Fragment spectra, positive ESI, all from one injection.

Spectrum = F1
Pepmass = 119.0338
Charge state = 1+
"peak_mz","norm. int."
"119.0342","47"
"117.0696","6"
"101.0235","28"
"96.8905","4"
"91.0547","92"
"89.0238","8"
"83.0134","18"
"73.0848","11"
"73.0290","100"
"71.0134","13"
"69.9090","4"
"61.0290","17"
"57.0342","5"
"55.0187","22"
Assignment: Likely formula C4H6O4 ([M+H]+, ion C4H7O4+). Elutes at 3 s.
Assigned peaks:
m/z 119.0342 precursor
m/z 101.0235 C4H5O3+ (loss of H2O)
m/z 89.0238 C3H5O3+ (loss of CH2O)
m/z 83.0134 C4H3O2+ (loss of 2 H2O)
m/z 73.0290 C3H5O2+ (loss of CH2O2)
m/z 71.0134 C3H3O2+ (loss of CH4O2)
m/z 61.0290 C2H5O2+ (loss of C2H2O2)
m/z 57.0342 C3H5O+ (loss of CH2O3)
m/z 55.0187 C3H3O+ (loss of CH2O2 + H2O)

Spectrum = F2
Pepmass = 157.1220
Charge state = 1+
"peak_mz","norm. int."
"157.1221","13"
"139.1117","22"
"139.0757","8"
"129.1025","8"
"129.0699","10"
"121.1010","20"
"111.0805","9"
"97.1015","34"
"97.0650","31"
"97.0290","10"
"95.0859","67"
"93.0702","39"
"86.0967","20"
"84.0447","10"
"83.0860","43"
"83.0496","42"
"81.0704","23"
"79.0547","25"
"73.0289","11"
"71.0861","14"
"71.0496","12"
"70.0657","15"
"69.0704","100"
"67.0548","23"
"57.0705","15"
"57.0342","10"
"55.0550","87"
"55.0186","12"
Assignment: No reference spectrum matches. No confident formula. Neutral losses: H2O to 139.1117, 2 H2O to 121.1010, C2H4O2 to 97.1015. Small ions: 129.1025 C6H13N2O+, 97.1015 C7H13+, 97.0650 C6H9O+, 95.0859 C7H11+, 86.0967 C5H12N+, 84.0447 C4H6NO+, 83.0860 C6H11+, 83.0496 C5H7O+, 81.0704 C6H9+, 73.0289 C3H5O2+, 71.0861 C5H11+, 71.0496 C4H7O+, 69.0704 C5H9+, 67.0548 C5H7+, 57.0705 C4H9+, 57.0342 C3H5O+, 55.0550 C4H7+, 55.0186 C3H3O+. Possible markers: 86.0967 (leucine or isoleucine immonium). Elutes at 4 s.

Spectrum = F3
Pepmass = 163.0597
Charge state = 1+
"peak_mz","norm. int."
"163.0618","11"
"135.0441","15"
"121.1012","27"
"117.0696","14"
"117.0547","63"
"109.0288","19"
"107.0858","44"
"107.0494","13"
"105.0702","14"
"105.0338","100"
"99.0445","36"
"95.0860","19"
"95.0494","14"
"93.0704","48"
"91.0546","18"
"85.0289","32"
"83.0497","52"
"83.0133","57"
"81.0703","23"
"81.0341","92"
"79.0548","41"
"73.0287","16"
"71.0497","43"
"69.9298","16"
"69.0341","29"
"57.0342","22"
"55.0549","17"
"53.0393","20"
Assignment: Ion formula C6H11O5+; adduct and structure open. Elutes at 4 s.
Assigned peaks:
m/z 163.0618 precursor
m/z 117.0547 C5H9O3+ (loss of CH2O2)
m/z 109.0288 C6H5O2+ (loss of 3 H2O)
m/z 99.0445 C5H7O2+ (loss of CH2O2 + H2O)
m/z 85.0289 C4H5O2+ (loss of C2H6O3)
m/z 83.0497 C5H7O+ (loss of CH4O4)
m/z 83.0133 C4H3O2+ (loss of C2H8O3)
m/z 81.0341 C5H5O+ (loss of CH6O4)
m/z 73.0287 C3H5O2+ (loss of C3H6O3)
m/z 71.0497 C4H7O+ (loss of C2H4O4)
m/z 69.0341 C4H5O+ (loss of C2H6O4)
m/z 57.0342 C3H5O+ (loss of C3H6O4)
m/z 55.0549 C4H7+ (loss of C2H4O5)
m/z 53.0393 C4H5+ (loss of C2H6O5)

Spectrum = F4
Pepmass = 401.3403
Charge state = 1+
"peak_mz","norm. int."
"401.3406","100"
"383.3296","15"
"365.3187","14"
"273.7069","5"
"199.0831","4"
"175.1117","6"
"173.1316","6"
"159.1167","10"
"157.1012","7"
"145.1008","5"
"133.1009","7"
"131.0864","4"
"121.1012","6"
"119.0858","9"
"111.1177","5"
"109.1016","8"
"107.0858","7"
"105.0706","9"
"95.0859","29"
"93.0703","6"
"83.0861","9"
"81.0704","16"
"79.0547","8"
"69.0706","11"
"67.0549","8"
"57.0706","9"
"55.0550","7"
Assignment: Likely 7-Oxocholesterol, CC(C)CCCC(C)C1CCC2C3C(=O)C=C4CC(O)CCC4(C)C3CCC12C or a close isomer (C27H44O2, [M+H]+). Elutes at 5 s.
Assigned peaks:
m/z 401.3406 precursor
m/z 175.1117 C12H15O+
m/z 159.1167 C12H15+
m/z 157.1012 C12H13+
m/z 145.1008 C11H13+
m/z 133.1009 C10H13+
m/z 131.0864 C10H11+
m/z 121.1012 C9H13+
m/z 119.0858 C9H11+
m/z 111.1177 C8H15+
m/z 109.1016 C8H13+
m/z 107.0858 C8H11+
m/z 105.0706 C8H9+
m/z 95.0859 C7H11+
m/z 93.0703 C7H9+
m/z 83.0861 C6H11+
m/z 81.0704 C6H9+
m/z 79.0547 C6H7+
m/z 69.0706 C5H9+
m/z 67.0549 C5H7+
m/z 57.0706 C4H9+
m/z 55.0550 C4H7+
Chance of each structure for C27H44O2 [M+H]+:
7-Oxocholesterol, CC(C)CCCC(C)C1CCC2C3C(=O)C=C4CC(O)CCC4(C)C3CCC12C (0.29)
CC(C)CCCC(C)C1CCC2C3C(=O)C4OC45CCCCC5(C)C3CCC12C (0.06)
CC(C)CCCC(C)C1CCC2C3C(C=O)=C4CC(O)CCC4(C)C3CCC12C (0.04)
CC(C)CCCC(C)C1CCC2C3C(=O)C=C4CCCC(O)C4(C)C3CCC12C (0.04)
CC(C)CCCC(C)C1CCC2C3=C(CCC21C)C1(C)CCC(O)CC1C(=O)C3 (in silico) (0.03)
something else (0.54)

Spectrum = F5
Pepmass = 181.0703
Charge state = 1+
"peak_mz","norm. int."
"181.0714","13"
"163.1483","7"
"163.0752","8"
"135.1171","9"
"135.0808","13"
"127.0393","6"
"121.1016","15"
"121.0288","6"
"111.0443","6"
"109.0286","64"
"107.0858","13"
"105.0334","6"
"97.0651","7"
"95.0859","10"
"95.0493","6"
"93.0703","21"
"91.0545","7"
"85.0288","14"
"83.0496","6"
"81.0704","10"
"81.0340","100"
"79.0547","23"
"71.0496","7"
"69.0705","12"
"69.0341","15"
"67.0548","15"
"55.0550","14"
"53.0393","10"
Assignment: [M+H]+ of C6H12O6; a weak lead is myo-Inositol, OC1C(O)C(O)C(O)C(O)C1O or something close to it. Elutes at 5 s.
Assigned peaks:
m/z 181.0714 precursor
m/z 127.0393 C6H7O3+ (loss of 3 H2O)
m/z 109.0286 C6H5O2+ (loss of H8O4)
m/z 85.0288 C4H5O2+ (loss of C2H8O4)
m/z 83.0496 C5H7O+ (loss of CH6O5)
m/z 81.0340 C5H5O+ (loss of CH8O5)
m/z 71.0496 C4H7O+ (loss of C2H6O5)
m/z 69.0705 C5H9+ (loss of CH4O6)
m/z 69.0341 C4H5O+ (loss of C2H8O5)
m/z 67.0548 C5H7+ (loss of CH6O6)
m/z 55.0550 C4H7+ (loss of C2H6O6)
m/z 53.0393 C4H5+ (loss of C2H8O6)
Chance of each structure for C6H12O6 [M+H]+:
myo-Inositol, OC1C(O)C(O)C(O)C(O)C1O (0.64)
something else (0.36)

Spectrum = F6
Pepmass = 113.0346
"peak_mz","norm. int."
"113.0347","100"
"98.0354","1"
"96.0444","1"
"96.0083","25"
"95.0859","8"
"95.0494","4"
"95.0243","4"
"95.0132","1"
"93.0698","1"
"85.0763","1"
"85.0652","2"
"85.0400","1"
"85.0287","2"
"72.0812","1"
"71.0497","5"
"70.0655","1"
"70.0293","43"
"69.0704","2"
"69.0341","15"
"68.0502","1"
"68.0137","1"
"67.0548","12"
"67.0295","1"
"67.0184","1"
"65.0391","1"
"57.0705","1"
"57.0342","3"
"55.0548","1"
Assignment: [M+H]+ of C4H4N2O2; best candidate, uncertain: Uracil, O=c1cc[nH]c(=O)[nH]1. Elutes at 7 s.
Assigned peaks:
m/z 113.0347 precursor
m/z 96.0083 C4H2NO2+ (loss of NH3)
m/z 95.0243 C4H3N2O+ (loss of H2O)
m/z 70.0293 C3H4NO+ (loss of HNCO)
m/z 57.0342 C3H5O+ (loss of CN2O)
Chance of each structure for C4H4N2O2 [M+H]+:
Uracil, O=c1cc[nH]c(=O)[nH]1 (0.69)
something else (0.31)

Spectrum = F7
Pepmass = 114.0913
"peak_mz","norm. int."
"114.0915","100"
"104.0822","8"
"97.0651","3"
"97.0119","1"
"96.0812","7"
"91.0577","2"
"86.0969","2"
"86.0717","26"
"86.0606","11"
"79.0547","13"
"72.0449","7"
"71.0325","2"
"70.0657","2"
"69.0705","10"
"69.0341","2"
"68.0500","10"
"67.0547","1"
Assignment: Ion formula C6H12NO+; adduct and structure open. Elutes at 7 s.
Assigned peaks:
m/z 114.0915 precursor
m/z 97.0651 C6H9O+ (loss of NH3)
m/z 96.0812 C6H10N+ (loss of H2O)
m/z 86.0969 C5H12N+ (loss of CO)
m/z 86.0606 C4H8NO+ (loss of C2H4)
m/z 79.0547 C6H7+ (loss of H2O + NH3)
m/z 72.0449 C3H6NO+ (loss of C3H6)
m/z 70.0657 C4H8N+ (loss of C2H4O)
m/z 69.0705 C5H9+ (loss of CH3NO)
m/z 69.0341 C4H5O+ (loss of C2H7N)
m/z 68.0500 C4H6N+ (loss of C2H6O)
m/z 67.0547 C5H7+ (loss of CH5NO)
Chance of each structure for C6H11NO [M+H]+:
2,3,4,5-tetrahydro-1H-azepin-7-ol, OC1=CCCCCN1 (0.05)
2-iminohexanal, CCCCC(=N)C=O (0.05)
something else (0.90)

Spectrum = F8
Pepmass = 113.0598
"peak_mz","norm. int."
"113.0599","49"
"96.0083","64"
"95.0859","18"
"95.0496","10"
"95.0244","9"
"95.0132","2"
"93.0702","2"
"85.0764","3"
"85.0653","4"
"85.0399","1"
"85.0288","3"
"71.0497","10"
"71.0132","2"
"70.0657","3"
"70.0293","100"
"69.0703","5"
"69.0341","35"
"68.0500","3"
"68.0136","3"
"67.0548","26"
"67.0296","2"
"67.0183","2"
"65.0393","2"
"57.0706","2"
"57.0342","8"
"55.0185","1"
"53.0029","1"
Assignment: Likely formula C6H8O2 ([M+H]+, ion C6H9O2+). Elutes at 8 s.

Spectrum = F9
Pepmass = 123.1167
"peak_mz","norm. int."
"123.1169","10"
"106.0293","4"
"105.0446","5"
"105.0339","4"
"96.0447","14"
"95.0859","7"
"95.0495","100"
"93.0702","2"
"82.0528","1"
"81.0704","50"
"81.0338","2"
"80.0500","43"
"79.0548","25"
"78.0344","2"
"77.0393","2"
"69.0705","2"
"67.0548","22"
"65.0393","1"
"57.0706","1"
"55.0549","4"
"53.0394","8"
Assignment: Ion formula C9H15+; adduct and structure open. Elutes at 9 s.

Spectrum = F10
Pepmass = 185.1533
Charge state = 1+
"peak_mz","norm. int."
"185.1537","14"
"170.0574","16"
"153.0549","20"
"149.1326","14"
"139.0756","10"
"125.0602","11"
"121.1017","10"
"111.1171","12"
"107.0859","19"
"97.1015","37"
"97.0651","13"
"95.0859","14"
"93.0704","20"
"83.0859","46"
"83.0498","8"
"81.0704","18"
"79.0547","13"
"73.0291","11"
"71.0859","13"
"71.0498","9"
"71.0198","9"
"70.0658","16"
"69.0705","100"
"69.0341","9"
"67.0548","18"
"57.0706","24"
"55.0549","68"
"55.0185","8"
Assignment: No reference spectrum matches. No confident formula. Neutral losses: 2 H2O to 149.1326. Small ions: 111.1171 C8H15+, 97.1015 C7H13+, 97.0651 C6H9O+, 95.0859 C7H11+, 83.0859 C6H11+, 83.0498 C5H7O+, 81.0704 C6H9+, 73.0291 C3H5O2+, 71.0859 C5H11+, 71.0498 C4H7O+, 69.0705 C5H9+, 69.0341 C4H5O+, 67.0548 C5H7+, 57.0706 C4H9+, 55.0549 C4H7+, 55.0185 C3H3O+. Elutes at 10 s.

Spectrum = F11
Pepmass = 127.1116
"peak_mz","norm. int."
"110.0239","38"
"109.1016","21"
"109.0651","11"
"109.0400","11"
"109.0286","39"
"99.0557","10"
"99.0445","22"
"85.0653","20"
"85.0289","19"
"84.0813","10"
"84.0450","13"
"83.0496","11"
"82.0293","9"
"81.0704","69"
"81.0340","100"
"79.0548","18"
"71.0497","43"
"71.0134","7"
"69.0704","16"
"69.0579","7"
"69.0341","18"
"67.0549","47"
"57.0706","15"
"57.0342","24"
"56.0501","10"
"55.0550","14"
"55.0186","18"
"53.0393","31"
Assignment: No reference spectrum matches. No confident formula. Neutral losses: H2O to 109.1016, C3H6 to 85.0653, C2H6O to 81.0704, C4H8 to 71.0497. Small ions: 109.1016 C8H13+, 85.0653 C5H9O+, 84.0813 C5H10N+, 83.0496 C5H7O+, 81.0704 C6H9+, 71.0497 C4H7O+, 69.0704 C5H9+, 69.0341 C4H5O+, 67.0549 C5H7+, 57.0706 C4H9+, 57.0342 C3H5O+, 56.0501 C3H6N+, 55.0550 C4H7+, 55.0186 C3H3O+, 53.0393 C4H5+. Elutes at 10 s.

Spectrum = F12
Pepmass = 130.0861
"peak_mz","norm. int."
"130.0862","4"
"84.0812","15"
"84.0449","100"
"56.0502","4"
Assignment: [M+H]+ of C6H11NO2; best candidate, uncertain: Pipecolic acid, O=C(O)C1CCCCN1. Elutes at 11 s.
Assigned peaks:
m/z 130.0862 precursor
m/z 84.0812 C5H10N+ (loss of CH2O2)
m/z 84.0449 C4H6NO+ (loss of C2H6O)
m/z 56.0502 C3H6N+ (loss of C3H6O2)
Chance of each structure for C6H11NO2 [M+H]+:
Pipecolic acid, O=C(O)C1CCCCN1 (0.65)
something else (0.35)

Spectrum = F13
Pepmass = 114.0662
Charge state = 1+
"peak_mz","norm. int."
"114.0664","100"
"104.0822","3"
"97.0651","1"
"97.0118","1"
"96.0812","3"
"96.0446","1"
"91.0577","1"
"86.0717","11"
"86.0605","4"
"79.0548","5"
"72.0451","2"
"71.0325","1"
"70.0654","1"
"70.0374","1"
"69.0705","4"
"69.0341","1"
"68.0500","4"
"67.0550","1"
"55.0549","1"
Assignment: Likely formula C4H7N3O ([M+H]+, ion C4H8N3O+). Elutes at 11 s.

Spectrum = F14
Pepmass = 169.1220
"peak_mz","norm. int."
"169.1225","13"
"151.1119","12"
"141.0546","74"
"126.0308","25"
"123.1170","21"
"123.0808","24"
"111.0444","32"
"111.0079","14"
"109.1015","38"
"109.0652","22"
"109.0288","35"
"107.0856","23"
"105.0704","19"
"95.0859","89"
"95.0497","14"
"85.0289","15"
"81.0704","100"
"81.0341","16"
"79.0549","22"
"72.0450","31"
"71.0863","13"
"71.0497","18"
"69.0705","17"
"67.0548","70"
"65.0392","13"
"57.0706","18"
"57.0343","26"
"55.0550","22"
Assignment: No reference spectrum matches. No confident formula. Neutral losses: H2O to 151.1119, CH2O2 to 123.1170, C2H6O to 123.0808, C2H4O2 to 109.1015. Small ions: 123.1170 C9H15+, 123.0808 C8H11O+, 111.0444 C6H7O2+, 109.1015 C8H13+, 109.0652 C7H9O+, 107.0856 C8H11+, 95.0859 C7H11+, 95.0497 C6H7O+, 85.0289 C4H5O2+, 81.0704 C6H9+, 81.0341 C5H5O+, 79.0549 C6H7+, 71.0863 C5H11+, 71.0497 C4H7O+, 69.0705 C5H9+, 67.0548 C5H7+, 65.0392 C5H5+, 57.0706 C4H9+, 57.0343 C3H5O+, 55.0550 C4H7+. Elutes at 11 s.

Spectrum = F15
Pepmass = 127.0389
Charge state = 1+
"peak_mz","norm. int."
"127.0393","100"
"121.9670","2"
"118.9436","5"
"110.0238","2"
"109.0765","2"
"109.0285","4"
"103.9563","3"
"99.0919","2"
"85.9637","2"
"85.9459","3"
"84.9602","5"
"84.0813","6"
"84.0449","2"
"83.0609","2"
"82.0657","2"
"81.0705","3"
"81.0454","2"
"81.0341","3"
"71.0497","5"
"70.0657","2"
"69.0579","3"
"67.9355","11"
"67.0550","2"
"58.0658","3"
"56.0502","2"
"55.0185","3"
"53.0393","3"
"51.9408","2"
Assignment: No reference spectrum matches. No confident formula. Neutral losses: H2O to 109.0285, CH2O2 to 81.0341, C2H2O3 to 53.0393. Small ions: 81.0454 C4H5N2+, 81.0341 C5H5O+, 71.0497 C4H7O+, 67.0550 C5H7+, 55.0185 C3H3O+, 53.0393 C4H5+. Elutes at 13 s.

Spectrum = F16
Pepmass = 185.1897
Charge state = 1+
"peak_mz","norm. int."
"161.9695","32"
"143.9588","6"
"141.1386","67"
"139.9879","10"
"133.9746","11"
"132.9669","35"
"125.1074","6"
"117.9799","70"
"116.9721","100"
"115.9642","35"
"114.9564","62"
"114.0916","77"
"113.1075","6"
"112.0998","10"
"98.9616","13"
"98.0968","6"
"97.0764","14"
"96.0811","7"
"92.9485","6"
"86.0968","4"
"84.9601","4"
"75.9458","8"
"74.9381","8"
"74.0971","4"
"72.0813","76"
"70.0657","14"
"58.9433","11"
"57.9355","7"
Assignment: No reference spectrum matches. No confident formula. Small ions: 141.1386 C8H17N2+, 113.1075 C6H13N2+. Elutes at 13 s.

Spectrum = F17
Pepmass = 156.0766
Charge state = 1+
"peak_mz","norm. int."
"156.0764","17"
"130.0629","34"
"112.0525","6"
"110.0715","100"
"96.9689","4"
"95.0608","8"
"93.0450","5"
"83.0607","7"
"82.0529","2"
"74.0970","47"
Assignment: [M+H]+ of C6H9N3O2, probably histidine, NC(Cc1c[nH]cn1)C(=O)O. Elutes at 15 s.
Assigned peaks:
m/z 156.0764 precursor
m/z 110.0715 C5H8N3+ histidine immonium
m/z 95.0608 C5H7N2+ (loss of CH3NO2)
m/z 93.0450 C5H5N2+ (loss of CH5NO2)
m/z 83.0607 C4H7N2+ (loss of C2H3NO2)
Chance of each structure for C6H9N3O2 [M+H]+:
histidine, NC(Cc1c[nH]cn1)C(=O)O (0.89)
something else (0.11)

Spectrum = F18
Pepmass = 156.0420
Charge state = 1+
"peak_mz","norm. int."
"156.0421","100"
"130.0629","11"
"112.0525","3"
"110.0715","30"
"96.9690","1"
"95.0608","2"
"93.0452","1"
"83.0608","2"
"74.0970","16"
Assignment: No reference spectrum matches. No confident formula. Elutes at 15 s.

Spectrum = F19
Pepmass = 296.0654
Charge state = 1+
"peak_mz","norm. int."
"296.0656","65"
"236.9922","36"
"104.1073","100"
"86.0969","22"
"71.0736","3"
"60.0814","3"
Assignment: [M+K]+ of C8H20NO6P, probably Glycero-3-phosphocholine, C[N+](C)(C)CCOP(=O)([O-])OCC(O)CO. Elutes at 15 s.
Assigned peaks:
m/z 296.0656 precursor
m/z 236.9922 C5H11KO6P+ (loss of C3H9N)
m/z 104.1073 C5H14NO+ choline
m/z 86.0969 C5H12N+
Chance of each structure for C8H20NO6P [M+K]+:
Glycero-3-phosphocholine, C[N+](C)(C)CCOP(=O)([O-])OCC(O)CO (0.87)
something else (0.13)

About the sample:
Species: Golden Syrian hamster
Instrument: Q Exactive Plus
Study design: Golden Syrian hamsters were infected with Leishmania donovani, some also given antibiotics (ABX), alongside naive controls. Liver, gut and spleen extracts were profiled by untargeted LC-MS to find metabolites perturbed by infection in each organ.
Sample: method: C8 column, positive mode, Q Exactive Plus; treatment: antibiotics; health: infected with Leishmania donovani; material: spleen
Data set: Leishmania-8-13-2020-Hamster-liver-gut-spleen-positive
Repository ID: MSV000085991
